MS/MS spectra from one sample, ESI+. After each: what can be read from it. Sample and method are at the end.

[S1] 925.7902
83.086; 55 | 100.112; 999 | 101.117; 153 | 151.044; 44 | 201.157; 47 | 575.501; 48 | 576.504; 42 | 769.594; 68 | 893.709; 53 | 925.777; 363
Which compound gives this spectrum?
Small ions: 100.112 C6H14N+, 83.086 C6H11+.

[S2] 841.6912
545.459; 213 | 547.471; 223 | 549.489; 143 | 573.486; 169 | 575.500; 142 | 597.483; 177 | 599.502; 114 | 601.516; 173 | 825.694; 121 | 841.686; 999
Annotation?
Tentative composition C53H93O7+.

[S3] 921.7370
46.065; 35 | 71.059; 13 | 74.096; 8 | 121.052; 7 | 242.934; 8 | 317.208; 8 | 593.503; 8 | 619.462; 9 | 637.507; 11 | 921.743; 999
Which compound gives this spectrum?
Small ions: 74.096 C4H12N+, 46.065 C2H8N+.

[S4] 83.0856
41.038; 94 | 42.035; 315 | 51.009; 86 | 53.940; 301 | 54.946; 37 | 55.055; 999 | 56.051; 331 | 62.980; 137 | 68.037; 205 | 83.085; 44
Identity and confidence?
Mass differences fit C2H4 to 55.055. Ion formula C6H11+; adduct and structure open.

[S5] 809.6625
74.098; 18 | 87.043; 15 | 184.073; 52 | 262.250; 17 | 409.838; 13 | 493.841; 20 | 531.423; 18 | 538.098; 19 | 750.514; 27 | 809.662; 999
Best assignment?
Small ions: 87.043 C4H7O2+.

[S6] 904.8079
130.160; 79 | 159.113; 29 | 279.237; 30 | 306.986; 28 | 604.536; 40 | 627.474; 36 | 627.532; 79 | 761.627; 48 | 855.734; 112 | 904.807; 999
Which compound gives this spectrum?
No annotation.

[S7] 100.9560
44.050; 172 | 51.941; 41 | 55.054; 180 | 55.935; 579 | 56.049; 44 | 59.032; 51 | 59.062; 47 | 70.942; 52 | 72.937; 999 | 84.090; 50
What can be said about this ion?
Likely inorganic or metal-containing ion.

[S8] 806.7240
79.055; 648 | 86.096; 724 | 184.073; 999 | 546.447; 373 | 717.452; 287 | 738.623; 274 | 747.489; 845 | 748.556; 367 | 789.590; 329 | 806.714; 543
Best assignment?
Small ions: 86.096 C5H12N+.

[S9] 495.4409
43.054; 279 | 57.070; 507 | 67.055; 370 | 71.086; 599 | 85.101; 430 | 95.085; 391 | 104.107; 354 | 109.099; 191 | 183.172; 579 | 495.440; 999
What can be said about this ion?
Small ions: 95.085 C7H11+, 85.101 C6H13+, 57.070 C4H9+.

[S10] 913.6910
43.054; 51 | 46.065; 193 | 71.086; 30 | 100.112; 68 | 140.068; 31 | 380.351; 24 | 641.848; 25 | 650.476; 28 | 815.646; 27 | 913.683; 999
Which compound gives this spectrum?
Small ions: 100.112 C6H14N+, 46.065 C2H8N+, 43.054 C3H7+.

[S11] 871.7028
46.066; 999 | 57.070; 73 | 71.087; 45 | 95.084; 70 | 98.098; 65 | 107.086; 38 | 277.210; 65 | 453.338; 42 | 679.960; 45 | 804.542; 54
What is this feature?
Small ions: 57.070 C4H9+, 46.066 C2H8N+.

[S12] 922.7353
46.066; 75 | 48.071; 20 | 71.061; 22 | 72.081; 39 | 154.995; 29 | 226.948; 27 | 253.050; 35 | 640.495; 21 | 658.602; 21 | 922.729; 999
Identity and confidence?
Small ions: 72.081 C4H10N+, 71.061 C3H7N2+.

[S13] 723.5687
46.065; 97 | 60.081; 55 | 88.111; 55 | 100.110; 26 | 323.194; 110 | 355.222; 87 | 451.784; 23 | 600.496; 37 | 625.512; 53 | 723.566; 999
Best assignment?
Small ions: 60.081 C3H10N+, 46.065 C2H8N+.

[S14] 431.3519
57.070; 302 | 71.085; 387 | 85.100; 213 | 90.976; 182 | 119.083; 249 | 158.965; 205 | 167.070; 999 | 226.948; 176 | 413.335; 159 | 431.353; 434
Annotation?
Tentative composition C28H47O3+.
Possible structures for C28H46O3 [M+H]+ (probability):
CC(=CCC1=C(O)C(C)=C(C)C(=O)C1=O)CCCC(C)CCCC(C)CCCC(C)C: 0.28
CC1=C(C)C2=C(CCC(C)(CCCC(C)CCCC(C)CCCC(C)C)O2)C(=O)C1=O: 0.16
COC1=C(CC=C(C)CCCC(C)CCCC(C)CCCC(C)C)C(=O)C(C)=CC1=O: 0.04
other: 0.52

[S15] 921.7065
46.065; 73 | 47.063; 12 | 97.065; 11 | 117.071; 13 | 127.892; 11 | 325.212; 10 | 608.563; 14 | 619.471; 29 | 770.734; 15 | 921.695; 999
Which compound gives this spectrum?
Small ions: 97.065 C6H9O+, 46.065 C2H8N+.

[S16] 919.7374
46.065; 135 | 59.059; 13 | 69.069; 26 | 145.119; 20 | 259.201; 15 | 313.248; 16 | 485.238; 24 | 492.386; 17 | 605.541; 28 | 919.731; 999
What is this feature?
Small ions: 69.069 C5H9+, 46.065 C2H8N+.

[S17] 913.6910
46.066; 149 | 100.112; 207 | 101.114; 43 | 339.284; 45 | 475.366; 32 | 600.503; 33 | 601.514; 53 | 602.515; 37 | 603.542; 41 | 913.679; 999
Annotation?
Small ions: 100.112 C6H14N+, 46.066 C2H8N+.

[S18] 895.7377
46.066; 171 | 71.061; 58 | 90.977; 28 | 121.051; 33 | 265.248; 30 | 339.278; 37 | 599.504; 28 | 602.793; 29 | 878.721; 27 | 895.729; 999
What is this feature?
Small ions: 121.051 C5H5N4+, 71.061 C3H7N2+.

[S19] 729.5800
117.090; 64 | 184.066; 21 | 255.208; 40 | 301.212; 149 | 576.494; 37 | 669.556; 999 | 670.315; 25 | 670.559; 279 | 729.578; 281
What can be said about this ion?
Mass differences fit C2H4O2 to 669.556. Tentative composition C49H77O4+.

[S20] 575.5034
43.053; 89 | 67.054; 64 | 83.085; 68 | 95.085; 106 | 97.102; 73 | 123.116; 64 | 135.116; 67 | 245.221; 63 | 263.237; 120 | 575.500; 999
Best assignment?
Tentative composition C37H67O4+.

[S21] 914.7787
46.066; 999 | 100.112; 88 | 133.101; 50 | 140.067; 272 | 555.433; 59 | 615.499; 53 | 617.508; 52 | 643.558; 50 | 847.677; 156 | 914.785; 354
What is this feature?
Small ions: 133.101 C10H13+, 100.112 C6H14N+.

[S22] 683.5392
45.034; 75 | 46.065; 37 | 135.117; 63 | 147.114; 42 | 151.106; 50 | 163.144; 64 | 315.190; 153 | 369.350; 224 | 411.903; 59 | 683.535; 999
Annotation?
Small ions: 163.144 C7H19N2O2+, 135.117 C10H15+, 45.034 C2H5O+.

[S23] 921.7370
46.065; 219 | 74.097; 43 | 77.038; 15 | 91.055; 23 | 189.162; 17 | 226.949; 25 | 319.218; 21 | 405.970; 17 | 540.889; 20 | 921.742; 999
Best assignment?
Small ions: 91.055 C7H7+, 46.065 C2H8N+.

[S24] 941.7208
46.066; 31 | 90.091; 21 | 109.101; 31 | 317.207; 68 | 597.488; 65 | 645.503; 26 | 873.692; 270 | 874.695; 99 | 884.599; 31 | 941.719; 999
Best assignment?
Small ions: 109.101 C8H13+, 90.091 C4H12NO+, 46.066 C2H8N+.

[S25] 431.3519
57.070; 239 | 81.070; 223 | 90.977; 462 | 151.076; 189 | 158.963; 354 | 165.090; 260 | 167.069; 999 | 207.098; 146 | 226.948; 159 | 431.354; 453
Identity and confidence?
Small ions: 81.070 C6H9+, 57.070 C4H9+.

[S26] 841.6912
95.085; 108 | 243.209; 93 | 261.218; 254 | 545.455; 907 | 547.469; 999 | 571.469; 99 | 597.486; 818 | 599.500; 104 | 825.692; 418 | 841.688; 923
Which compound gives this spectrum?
Small ions: 95.085 C7H11+.

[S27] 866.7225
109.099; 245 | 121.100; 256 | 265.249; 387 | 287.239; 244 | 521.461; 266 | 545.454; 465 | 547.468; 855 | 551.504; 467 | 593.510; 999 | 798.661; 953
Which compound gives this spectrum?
Mass differences fit C5H8 to 798.661. Ion formula C55H96NO6+; adduct and structure open.

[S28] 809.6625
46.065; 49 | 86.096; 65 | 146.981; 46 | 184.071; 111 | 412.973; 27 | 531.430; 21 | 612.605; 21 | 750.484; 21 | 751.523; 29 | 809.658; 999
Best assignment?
Small ions: 86.096 C5H12N+, 46.065 C2H8N+.

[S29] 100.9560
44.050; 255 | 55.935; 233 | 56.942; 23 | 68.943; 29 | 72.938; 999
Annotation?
Likely inorganic or metal-containing ion.

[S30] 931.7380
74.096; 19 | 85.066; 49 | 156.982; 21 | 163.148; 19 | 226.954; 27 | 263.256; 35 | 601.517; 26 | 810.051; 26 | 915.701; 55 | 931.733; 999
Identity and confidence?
Small ions: 163.148 C12H19+, 74.096 C4H12N+.

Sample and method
Source: Homo sapiens
Mass spectrometer: 6545 Q-TOF LC/MS
Dataset: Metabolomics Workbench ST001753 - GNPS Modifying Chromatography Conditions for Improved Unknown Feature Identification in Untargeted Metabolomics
